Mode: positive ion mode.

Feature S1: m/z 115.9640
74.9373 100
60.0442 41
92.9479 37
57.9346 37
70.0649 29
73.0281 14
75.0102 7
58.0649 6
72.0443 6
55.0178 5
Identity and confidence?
Reads as nickel adduct ion (NiC2H4NO+). Estimated probability 0.86. It comes off at 12.9 min.

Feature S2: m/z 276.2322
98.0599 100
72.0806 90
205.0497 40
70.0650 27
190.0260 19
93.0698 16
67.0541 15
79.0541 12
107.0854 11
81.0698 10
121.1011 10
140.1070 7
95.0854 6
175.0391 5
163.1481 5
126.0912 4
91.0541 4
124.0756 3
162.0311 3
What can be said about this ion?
Tentatively the lipid FA 14:3 amide of pyrrolidine (C18H29NO, [M+H]+). Estimated probability 0.56. It comes off at 12.9 min.
Fragment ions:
67.0541: C5H7+
70.0650: C4H8N+
72.0806: C4H10N+
79.0541: C6H7+
81.0698: C6H9+
93.0698: C7H9+
95.0854: C7H11+
98.0599: C5H8NO+
107.0854: C8H11+
121.1011: C9H13+
126.0912: C7H12NO+
140.1070: C8H14NO+
163.1481: C12H19+

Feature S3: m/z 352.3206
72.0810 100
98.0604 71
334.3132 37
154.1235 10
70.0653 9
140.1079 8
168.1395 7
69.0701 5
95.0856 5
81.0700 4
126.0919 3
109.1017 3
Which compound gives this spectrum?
Tentatively the lipid FA 18:1;O amide of pyrrolidine (C22H41NO2, [M+H]+). Estimated probability 0.61. It comes off at 12.9 min.
Fragment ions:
69.0701: C5H9+
70.0653: C4H8N+
72.0810: C4H10N+
81.0700: C6H9+
95.0856: C7H11+
98.0604: C5H8NO+

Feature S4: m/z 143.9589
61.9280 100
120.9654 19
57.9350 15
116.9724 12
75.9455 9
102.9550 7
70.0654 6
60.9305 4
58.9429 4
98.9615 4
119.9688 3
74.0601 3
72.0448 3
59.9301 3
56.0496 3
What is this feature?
Reads as inorganic or metal-containing ion. Estimated probability 0.80. It comes off at 13.0 min.

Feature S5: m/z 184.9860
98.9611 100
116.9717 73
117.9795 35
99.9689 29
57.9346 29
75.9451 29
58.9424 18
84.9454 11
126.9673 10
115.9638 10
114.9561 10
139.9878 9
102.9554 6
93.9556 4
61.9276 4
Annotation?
Reads as inorganic or metal-containing ion. Estimated probability 0.80. It comes off at 12.8 min.

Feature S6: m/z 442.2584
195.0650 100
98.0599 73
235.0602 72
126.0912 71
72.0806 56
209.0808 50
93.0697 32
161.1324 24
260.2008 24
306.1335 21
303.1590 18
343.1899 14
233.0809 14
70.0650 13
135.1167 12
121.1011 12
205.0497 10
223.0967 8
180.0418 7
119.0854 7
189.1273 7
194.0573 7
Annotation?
Likely formula C26H35NO5 ([M+H]+, ion C26H36NO5+). Estimated probability 0.80. It comes off at 12.8 min.
Fragment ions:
70.0650: C4H8N+
72.0806: C4H10N+
93.0697: C7H9+
98.0599: C5H8NO+
119.0854: C9H11+
121.1011: C9H13+
126.0912: C7H12NO+
135.1167: C10H15+
161.1324: C12H17+
189.1273: C13H17O+
195.0650: C10H11O4+
205.0497: C11H9O4+
209.0808: C11H13O4+
223.0967: C12H15O4+
233.0809: C13H13O4+
235.0602: C12H11O5+
260.2008: C17H26NO+
303.1590: C18H23O4+
306.1335: C16H20NO5+
343.1899: C21H27O4+

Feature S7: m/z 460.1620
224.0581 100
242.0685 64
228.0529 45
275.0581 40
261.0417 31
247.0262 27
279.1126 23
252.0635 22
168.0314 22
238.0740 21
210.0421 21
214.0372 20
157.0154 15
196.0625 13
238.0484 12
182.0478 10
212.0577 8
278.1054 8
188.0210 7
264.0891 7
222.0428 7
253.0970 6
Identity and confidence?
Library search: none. Formula: undetermined. It comes off at 12.8 min.

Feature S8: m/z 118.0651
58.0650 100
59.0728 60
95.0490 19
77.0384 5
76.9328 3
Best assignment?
Ion formula C8H8N+; adduct and structure open. It comes off at 12.8 min.

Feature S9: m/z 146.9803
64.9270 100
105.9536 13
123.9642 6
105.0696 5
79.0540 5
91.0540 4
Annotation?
Reads as inorganic or metal-containing ion. A better scan would help confirm this. Estimated probability 0.78. It comes off at 12.7 min.

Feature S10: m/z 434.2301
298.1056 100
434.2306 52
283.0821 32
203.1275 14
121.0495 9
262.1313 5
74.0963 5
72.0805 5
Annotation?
Likely formula C25H33NO4 ([M+Na]+, ion C25H33NNaO4+). It comes off at 12.7 min.

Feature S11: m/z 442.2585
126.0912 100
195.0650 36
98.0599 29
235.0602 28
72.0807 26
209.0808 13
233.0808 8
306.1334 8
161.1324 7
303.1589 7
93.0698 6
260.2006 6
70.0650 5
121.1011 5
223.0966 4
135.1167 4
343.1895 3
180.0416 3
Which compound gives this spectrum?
Likely formula C26H35NO5 ([M+H]+, ion C26H36NO5+). Estimated probability 0.81. It comes off at 12.8 min.
Fragment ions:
70.0650: C4H8N+
72.0807: C4H10N+
93.0698: C7H9+
98.0599: C5H8NO+
121.1011: C9H13+
126.0912: C7H12NO+
161.1324: C12H17+
195.0650: C10H11O4+
209.0808: C11H13O4+
233.0808: C13H13O4+
235.0602: C12H11O5+
260.2006: C17H26NO+
303.1589: C18H23O4+
306.1334: C16H20NO5+

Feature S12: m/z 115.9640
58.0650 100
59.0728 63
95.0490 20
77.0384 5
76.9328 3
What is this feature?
Reads as nickel adduct ion (NiC2H4NO+). A better scan would help confirm this. Estimated probability 0.85. It comes off at 12.8 min.

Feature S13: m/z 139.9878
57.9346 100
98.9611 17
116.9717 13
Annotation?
Reads as inorganic or metal-containing ion. Estimated probability 0.80. It comes off at 12.9 min.

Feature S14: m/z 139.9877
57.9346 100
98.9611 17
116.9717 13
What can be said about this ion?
Reads as inorganic or metal-containing ion. Estimated probability 0.80. It comes off at 12.8 min.

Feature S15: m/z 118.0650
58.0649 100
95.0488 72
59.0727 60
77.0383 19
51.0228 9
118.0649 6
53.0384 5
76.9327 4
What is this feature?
Ion formula C8H8N+; adduct and structure open. It comes off at 12.9 min.

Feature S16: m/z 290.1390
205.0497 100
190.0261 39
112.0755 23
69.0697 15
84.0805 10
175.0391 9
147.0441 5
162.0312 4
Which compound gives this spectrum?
[M+H]+ of C16H19NO4; a weak lead is COc1cc2c(cc1C=CC(=O)N1CCCCC1)OCO2 or something close to it. Estimated probability 0.52. It comes off at 12.7 min.
Fragment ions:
69.0697: C5H9+
84.0805: C5H10N+
112.0755: C6H10NO+
147.0441: C9H7O2+
175.0391: C10H7O3+
190.0261: C10H6O4+•
205.0497: C11H9O4+
Possible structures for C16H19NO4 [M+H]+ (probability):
COc1cc2c(cc1C=CC(=O)N1CCCCC1)OCO2, p=0.40
COc1cc(C=CC(=O)N2CCCCC2)cc2c1OCO2, p=0.04
none of these, p=0.56

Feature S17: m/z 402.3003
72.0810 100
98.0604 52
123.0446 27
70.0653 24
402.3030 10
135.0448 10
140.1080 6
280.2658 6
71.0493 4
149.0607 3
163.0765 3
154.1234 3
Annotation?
Likely formula C25H39NO3 ([M+H]+, ion C25H40NO3+). Estimated probability 0.74. It comes off at 12.7 min.
Fragment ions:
70.0653: C4H8N+
72.0810: C4H10N+
98.0604: C5H8NO+
123.0446: C7H7O2+
402.3030: precursor

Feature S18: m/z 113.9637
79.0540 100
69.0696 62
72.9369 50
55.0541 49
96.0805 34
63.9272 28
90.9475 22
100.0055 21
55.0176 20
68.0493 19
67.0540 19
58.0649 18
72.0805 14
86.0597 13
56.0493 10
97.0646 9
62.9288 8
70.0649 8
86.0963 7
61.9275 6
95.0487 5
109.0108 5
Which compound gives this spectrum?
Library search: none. Formula: undetermined. It comes off at 12.7 min.

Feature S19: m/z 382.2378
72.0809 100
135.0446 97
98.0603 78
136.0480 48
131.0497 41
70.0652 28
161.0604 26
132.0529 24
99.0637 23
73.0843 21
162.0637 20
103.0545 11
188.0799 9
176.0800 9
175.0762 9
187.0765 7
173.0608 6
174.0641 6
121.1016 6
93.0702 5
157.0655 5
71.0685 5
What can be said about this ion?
Likely formula C24H31NO3 ([M+H]+, ion C24H32NO3+). Class: Benzodioxoles. A better scan would help confirm this. Estimated probability 0.88. It comes off at 12.9 min.
Fragment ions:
70.0652: C4H8N+
72.0809: C4H10N+
93.0702: C7H9+
98.0603: C5H8NO+
103.0545: C8H7+
121.1016: C9H13+
131.0497: C9H7O+
135.0446: C8H7O2+

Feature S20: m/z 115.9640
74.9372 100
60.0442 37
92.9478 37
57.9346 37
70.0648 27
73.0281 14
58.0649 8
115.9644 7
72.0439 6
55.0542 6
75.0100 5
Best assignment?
Reads as nickel adduct ion (NiC2H4NO+). Estimated probability 0.86. It comes off at 12.7 min.

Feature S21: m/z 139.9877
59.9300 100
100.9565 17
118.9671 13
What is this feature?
Reads as inorganic or metal-containing ion. Estimated probability 0.80. It comes off at 13.0 min.

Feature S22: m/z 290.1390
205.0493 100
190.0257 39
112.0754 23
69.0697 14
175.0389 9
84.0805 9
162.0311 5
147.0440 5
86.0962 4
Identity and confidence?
[M+H]+ of C16H19NO4; a weak lead is COc1cc2c(cc1C=CC(=O)N1CCCCC1)OCO2 or something close to it. Estimated probability 0.52. It comes off at 12.9 min.
Fragment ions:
69.0697: C5H9+
84.0805: C5H10N+
112.0754: C6H10NO+
147.0440: C9H7O2+
175.0389: C10H7O3+
190.0257: C10H6O4+•
205.0493: C11H9O4+
Possible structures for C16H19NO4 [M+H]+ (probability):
COc1cc2c(cc1C=CC(=O)N1CCCCC1)OCO2, p=0.40
COc1cc(C=CC(=O)N2CCCCC2)cc2c1OCO2, p=0.04
none of these, p=0.56

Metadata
Organism or sample type: Piper
Acquired on: Orbitrap ID-X
Preparation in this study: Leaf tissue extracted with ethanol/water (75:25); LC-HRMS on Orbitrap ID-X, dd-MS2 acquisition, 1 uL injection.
Method: LC-HRMS Orbitrap ID-X, dd-MS2, 1 uL injection
Material: leaf
Extract: ethanol/water 75:25
Study: Piper Plants LC-HRMS Screening
Keywords: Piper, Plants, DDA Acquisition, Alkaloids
